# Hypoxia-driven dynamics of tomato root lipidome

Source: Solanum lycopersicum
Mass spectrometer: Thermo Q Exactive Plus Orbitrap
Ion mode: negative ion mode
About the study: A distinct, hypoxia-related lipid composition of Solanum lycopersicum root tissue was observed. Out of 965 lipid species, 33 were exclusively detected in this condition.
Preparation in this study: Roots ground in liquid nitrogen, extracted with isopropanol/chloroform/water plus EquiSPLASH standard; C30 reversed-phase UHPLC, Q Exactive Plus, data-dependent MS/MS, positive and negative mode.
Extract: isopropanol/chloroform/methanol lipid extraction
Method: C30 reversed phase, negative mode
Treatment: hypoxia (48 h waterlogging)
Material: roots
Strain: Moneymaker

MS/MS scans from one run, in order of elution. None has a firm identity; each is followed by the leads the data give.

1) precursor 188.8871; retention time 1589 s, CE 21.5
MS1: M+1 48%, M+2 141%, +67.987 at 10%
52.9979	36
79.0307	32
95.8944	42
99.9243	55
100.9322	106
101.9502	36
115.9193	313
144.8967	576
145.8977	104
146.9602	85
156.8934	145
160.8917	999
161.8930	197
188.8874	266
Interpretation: Reads as inorganic or metal-containing ion. (p = 0.80)

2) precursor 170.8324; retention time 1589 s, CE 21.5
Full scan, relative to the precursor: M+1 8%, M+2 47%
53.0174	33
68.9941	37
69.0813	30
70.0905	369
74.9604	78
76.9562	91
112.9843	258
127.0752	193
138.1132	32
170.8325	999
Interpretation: Reads as inorganic or metal-containing ion. (p = 0.80)

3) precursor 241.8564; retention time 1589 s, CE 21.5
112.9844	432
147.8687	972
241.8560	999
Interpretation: Reads as inorganic or metal-containing ion. A better scan would help confirm this. (p = 0.78)

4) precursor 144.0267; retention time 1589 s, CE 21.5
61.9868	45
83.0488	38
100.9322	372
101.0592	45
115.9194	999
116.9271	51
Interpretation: Reads as inorganic or metal-containing ion. (p = 0.80)

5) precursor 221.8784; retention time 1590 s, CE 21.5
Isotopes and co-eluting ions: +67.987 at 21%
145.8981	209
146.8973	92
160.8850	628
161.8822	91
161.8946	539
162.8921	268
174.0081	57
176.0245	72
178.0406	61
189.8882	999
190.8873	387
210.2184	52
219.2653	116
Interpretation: Reads as inorganic or metal-containing ion. (p = 0.80)

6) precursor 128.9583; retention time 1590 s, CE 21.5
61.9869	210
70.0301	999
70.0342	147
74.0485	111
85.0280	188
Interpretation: Reads as inorganic or metal-containing ion. A better scan would help confirm this. (p = 0.78) The spectrum may be mixed.

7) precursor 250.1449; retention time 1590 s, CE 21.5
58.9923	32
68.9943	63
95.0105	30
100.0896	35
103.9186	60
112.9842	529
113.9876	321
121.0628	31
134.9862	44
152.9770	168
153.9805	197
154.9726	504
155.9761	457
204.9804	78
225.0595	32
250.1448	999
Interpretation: Reads as inorganic or metal-containing ion. (p = 0.80) The spectrum may be mixed.

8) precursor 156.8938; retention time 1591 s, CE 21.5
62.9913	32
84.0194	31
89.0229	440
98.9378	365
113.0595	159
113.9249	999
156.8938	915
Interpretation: Reads as inorganic or metal-containing ion. (p = 0.80) The spectrum may be mixed.
